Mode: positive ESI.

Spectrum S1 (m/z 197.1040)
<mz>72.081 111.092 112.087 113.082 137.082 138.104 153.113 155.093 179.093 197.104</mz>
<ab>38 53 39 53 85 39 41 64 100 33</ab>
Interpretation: Ion C8H13N4O2+, likely [M+H]+ of C8H12N4O2; structure open. Retention time: 282 s.
Peak formulas, by exact mass: 72.081 C4H10N+ | 111.092 C6H11N2+ (C2H2N2O2 lost) | 112.087 C5H10N3+ (C3H3NO2 lost) | 113.082 C4H9N4+ (C4H4O2 lost) | 137.082 C6H9N4+ (C2H4O2 lost) | 153.113 C7H13N4+ (CO2 lost) | 155.093 C6H11N4O+ (C2H2O lost) | 179.093 C8H11N4O+ (H2O lost) | 197.104 C8H13N4O2+ precursor

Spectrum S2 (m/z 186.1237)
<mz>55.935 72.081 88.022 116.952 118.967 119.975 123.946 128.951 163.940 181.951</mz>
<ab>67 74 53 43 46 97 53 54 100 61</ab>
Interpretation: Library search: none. No confident formula. By mass alone: 72.081 C4H10N+. Retention time: 285 s.

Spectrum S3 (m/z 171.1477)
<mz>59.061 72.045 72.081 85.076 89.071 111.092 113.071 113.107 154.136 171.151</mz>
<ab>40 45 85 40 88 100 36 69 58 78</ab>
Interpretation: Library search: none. No confident formula. By mass alone: 113.107 C6H13N2+, 113.071 C5H9N2O+, 111.092 C6H11N2+, 89.071 C3H9N2O+, 85.076 C4H9N2+, 72.081 C4H10N+, 72.045 C3H6NO+, 59.061 C2H7N2+. Retention time: 302 s.

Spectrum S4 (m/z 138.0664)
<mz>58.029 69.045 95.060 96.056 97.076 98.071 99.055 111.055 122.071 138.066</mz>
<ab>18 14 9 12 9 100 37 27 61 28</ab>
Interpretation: Tentative composition C6H8N3O+. Retention time: 169 s.
Peak formulas, by exact mass: 58.029 C2H4NO+ (C4H4N2 lost) | 69.045 C3H5N2+ (C3H3NO lost) | 95.060 C5H7N2+ (HNCO lost) | 96.056 C4H6N3+ (C2H2O lost) | 99.055 C4H7N2O+ (C2HN lost) | 111.055 C5H7N2O+ (HCN lost) | 138.066 C6H8N3O+ precursor

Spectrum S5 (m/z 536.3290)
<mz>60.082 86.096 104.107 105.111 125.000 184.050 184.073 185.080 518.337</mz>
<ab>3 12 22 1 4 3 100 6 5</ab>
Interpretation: Tentatively the lipid LPC 18:2;O (C26H50NO8P, [M+H]+). Retention time: 163 s.
Peak formulas, by exact mass: 86.096 C5H12N+ | 104.107 C5H14NO+ | 125.000 C2H6O4P+ | 184.073 C5H15NO4P+

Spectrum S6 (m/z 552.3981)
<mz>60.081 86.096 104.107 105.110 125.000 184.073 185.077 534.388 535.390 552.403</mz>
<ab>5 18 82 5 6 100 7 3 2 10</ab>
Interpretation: Ion C28H59NO7P+, likely [M+H]+ of C28H58NO7P; structure open. Class: Glycerophospholipids. Retention time: 299 s.
Peak formulas, by exact mass: 60.081 C3H10N+ | 86.096 C5H12N+ | 104.107 C5H14NO+ | 125.000 C2H6O4P+ | 184.073 C5H15NO4P+ | 552.403 C28H59NO7P+ precursor

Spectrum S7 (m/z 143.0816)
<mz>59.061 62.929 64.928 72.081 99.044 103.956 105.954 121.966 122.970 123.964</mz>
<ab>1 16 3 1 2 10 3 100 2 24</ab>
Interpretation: Tentative composition C6H11N2O2+. Some main peaks are unassigned, so the spectrum may be mixed. Retention time: 311 s.

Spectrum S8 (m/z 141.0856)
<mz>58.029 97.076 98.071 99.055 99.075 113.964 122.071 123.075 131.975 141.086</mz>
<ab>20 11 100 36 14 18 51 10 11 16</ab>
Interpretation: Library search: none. No confident formula. Retention time: 176 s.

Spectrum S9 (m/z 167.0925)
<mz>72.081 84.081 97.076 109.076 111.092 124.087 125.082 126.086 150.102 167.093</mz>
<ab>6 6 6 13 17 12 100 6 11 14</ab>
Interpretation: Ion C7H11N4O+, likely [M+H]+ of C7H10N4O; structure open. Class: Organonitrogen compounds. Retention time: 293 s.
Peak formulas, by exact mass: 72.081 C4H10N+ (C3HN3O lost) | 84.081 C5H10N+ (C2HN3O lost) | 97.076 C5H9N2+ (C2H2N2O lost) | 109.076 C6H9N2+ (CH2N2O lost) | 111.092 C6H11N2+ (CN2O lost) | 124.087 C6H10N3+ (HNCO lost) | 125.082 C5H9N4+ (C2H2O lost) | 167.093 C7H11N4O+ precursor
Structure candidates for C7H10N4O [M+H]+, most likely first: CC(=O)Nc1nc(C)nc(C)n1 (in silico) 9% | CC(=O)Nc1nnc(C)c(C)n1 (in silico) 5% | N-(4-amino-2-methylpyrimidin-5-yl)acetamide, CC(=O)Nc1cnc(C)nc1N 4% | other 82%

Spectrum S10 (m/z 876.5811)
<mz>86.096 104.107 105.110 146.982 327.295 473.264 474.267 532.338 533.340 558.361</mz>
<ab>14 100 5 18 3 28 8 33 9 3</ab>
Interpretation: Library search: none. No confident formula. By mass alone: 104.107 C5H14NO+, 86.096 C5H12N+. Possible markers: 104.107 (choline). Retention time: 238 s.

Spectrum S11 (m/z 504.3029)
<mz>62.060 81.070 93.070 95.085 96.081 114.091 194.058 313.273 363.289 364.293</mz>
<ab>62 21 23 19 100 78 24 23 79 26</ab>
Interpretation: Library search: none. No confident formula. By mass alone: 96.081 C6H10N+, 95.085 C7H11+, 93.070 C7H9+, 81.070 C6H9+, 62.060 C2H8NO+. Retention time: 224 s.

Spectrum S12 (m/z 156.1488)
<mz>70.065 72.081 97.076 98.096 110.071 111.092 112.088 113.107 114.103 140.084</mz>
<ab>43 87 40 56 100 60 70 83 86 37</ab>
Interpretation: Tentative composition C8H18N3+. Retention time: 286 s.
Peak formulas, by exact mass: 70.065 C4H8N+ (C4H10N2 lost) | 72.081 C4H10N+ (C4H8N2 lost) | 97.076 C5H9N2+ (C3H9N lost) | 98.096 C6H12N+ (C2H6N2 lost) | 111.092 C6H11N2+ (C2H7N lost) | 112.088 C5H10N3+ (C3H8 lost) | 113.107 C6H13N2+ (C2H5N lost) | 114.103 C5H12N3+ (C3H6 lost)

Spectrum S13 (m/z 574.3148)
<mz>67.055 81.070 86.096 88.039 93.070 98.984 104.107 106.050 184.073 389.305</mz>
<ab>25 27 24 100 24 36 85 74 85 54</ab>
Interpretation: Likely the lipid LPS 22:4 (C28H48NO9P, [M+H]+). Retention time: 234 s.
Peak formulas, by exact mass: 67.055 C5H7+ | 81.070 C6H9+ | 86.096 C5H12N+ | 88.039 C3H6NO2+ | 93.070 C7H9+ | 98.984 H4O4P+ | 104.107 C5H14NO+ | 106.050 C3H8NO3+ | 184.073 C5H15NO4P+ | 389.305 C25H41O3+

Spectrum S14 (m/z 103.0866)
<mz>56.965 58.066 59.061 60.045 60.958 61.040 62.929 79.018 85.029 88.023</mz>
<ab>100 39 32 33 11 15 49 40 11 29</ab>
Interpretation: Composition C4H11N2O+; not identified further. A better scan would help confirm this. Some main peaks are unassigned, so the spectrum may be mixed. Retention time: 177 s.

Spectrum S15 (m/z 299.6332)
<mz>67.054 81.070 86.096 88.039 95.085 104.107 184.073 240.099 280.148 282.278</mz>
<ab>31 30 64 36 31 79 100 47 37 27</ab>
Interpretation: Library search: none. No confident formula. By mass alone: 95.085 C7H11+, 88.039 C3H6NO2+, 86.096 C5H12N+, 81.070 C6H9+, 67.054 C5H7+. Retention time: 208 s.

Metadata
Organism or sample type: Mus musculus
MS platform: Q-Exactive
Preparation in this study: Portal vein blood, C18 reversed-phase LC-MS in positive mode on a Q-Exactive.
Latitude and longitude as deposited: 32.84 N, 117.26 W
Method: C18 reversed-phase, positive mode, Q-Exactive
Material: portal vein blood
Medium: high-fat diet
Treatment: air (control)
Genotype: LDLR knockout
Time: 6 weeks
Project: Mouse Blood Metabolites
Keywords: Mouse, Blood
Repository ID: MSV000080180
